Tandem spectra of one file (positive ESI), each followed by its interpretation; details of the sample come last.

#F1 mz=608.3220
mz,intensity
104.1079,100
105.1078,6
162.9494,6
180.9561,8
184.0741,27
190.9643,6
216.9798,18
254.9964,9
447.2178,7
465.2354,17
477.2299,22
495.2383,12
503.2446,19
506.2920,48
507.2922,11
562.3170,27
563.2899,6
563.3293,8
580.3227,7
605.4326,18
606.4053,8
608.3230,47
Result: Mass differences fit CH2O2 to 562.3170. Elutes at 7.1 min.

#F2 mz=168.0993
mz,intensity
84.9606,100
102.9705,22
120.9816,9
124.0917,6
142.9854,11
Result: Reads as inorganic or metal-containing ion. Elutes at 7.7 min.

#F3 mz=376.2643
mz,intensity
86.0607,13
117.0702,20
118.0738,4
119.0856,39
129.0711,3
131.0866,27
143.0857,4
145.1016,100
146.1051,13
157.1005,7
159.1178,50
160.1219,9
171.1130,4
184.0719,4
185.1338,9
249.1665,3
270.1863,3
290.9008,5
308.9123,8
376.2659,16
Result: C26H34NO+; most likely C26H33NO as [M+H]+. No structure assigned. Elutes at 7.5 min.
Peaks:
376.2659 = C26H34NO+ (precursor)
185.1338 = C14H17+ loss of C12H17NO
159.1178 = C12H15+
145.1016 = C11H13+
131.0866 = C10H11+
119.0856 = C9H11+
117.0702 = C9H9+
86.0607 = C4H8NO+

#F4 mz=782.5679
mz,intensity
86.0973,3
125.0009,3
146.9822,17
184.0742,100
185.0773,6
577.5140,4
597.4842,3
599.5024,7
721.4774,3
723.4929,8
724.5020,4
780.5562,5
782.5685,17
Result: Ion formula probably C42H82NNaO8P+. Elutes at 9.7 min.
Peaks:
782.5685 = C42H82NNaO8P+ (precursor)
723.4929 = C39H73NaO8P+ loss of C3H9N
146.9822 = C2H5NaO4P+

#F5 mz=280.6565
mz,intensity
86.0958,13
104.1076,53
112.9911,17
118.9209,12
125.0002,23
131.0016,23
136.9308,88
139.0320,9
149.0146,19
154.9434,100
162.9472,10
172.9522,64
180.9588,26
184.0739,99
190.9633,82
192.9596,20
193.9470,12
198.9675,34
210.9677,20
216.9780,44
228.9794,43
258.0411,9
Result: Reads as inorganic or metal-containing ion. This scan alone may not settle the call. Elutes at 6.6 min.

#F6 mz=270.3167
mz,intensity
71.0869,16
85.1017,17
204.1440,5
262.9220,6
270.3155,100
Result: Composition C18H40N+; not identified further. Elutes at 7.5 min.

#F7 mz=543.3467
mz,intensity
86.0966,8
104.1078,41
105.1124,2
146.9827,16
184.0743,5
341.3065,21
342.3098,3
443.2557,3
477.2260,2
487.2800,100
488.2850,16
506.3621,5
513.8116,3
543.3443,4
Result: No annotation. Elutes at 7.1 min.

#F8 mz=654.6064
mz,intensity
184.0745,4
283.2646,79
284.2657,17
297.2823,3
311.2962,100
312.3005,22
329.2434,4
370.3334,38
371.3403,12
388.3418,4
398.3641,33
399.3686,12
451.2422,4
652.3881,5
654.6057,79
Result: C40H80NO5+; most likely C40H79NO5 as [M+H]+. No structure assigned. Elutes at 9.0 min.
Chance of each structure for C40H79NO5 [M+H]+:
CCCCCCCCCCCCCCCCCC(=O)OCCN(CCO)CCOC(=O)CCCCCCCCCCCCCCC (in silico) (0.22)
something else (0.78)
Peaks:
654.6057 = C40H80NO5+ (precursor)
398.3641 = C24H48NO3+
388.3418 = C22H46NO4+
370.3334 = C22H44NO3+
311.2962 = C20H39O2+
283.2646 = C18H35O2+

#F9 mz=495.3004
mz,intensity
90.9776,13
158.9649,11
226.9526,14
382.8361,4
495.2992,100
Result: Composition C29H45NaO3P+; not identified further. This ion alone may not settle the call. Elutes at 9.3 min.

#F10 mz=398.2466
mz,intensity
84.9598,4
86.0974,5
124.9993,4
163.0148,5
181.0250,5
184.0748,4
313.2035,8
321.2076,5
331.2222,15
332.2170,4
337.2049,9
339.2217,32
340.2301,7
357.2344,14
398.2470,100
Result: Composition C26H33NNaO+; not identified further. This ion alone may not settle the call. Elutes at 7.5 min.

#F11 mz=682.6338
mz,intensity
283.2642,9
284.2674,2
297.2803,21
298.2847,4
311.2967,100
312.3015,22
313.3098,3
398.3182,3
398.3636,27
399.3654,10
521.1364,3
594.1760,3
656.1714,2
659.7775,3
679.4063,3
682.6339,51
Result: Ion formula probably C42H84NO5+. Elutes at 9.0 min.
Peaks:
682.6339 = C42H84NO5+ (precursor)
398.3636 = C24H48NO3+
311.2967 = C20H39O2+
297.2803 = C19H37O2+
283.2642 = C18H35O2+

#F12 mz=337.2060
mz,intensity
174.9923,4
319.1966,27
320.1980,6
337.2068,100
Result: Ion formula probably C19H30ClN2O+. This scan alone may not settle the call. Elutes at 8.1 min.
Chance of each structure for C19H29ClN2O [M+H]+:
CN1CCN(CC(c2cccc(Cl)c2)C2(O)CCCCC2)CC1 (0.33)
something else (0.67)
Peaks:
337.2068 = C19H30ClN2O+ (precursor)
319.1966 = C19H28ClN2+ loss of H2O

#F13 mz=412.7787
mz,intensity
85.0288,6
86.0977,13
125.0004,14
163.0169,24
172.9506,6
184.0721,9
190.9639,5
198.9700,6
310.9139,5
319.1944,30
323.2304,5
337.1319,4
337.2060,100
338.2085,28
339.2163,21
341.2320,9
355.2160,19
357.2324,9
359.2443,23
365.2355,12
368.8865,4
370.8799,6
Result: Unknown. Elutes at 7.2 min.

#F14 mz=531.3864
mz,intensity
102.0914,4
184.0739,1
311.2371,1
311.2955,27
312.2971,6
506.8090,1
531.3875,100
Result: Ion formula probably C27H56NaO8+. This ion alone may not settle the call. Elutes at 7.6 min.
Peaks:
531.3875 = C27H56NaO8+ (precursor)
311.2955 = C20H39O2+

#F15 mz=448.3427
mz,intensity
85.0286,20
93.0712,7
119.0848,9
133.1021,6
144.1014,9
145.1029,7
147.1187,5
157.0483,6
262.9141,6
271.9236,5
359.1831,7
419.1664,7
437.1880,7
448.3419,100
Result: Ion formula probably C27H46NO4+. Elutes at 6.7 min.

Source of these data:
Species: Mus musculus
Mass spectrometer: impact
Preparation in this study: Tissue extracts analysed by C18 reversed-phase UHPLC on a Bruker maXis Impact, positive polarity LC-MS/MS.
Treatment: Trichomonas colonization
Method: C18 RP-UHPLC positive maXis Impact
Material: vagina
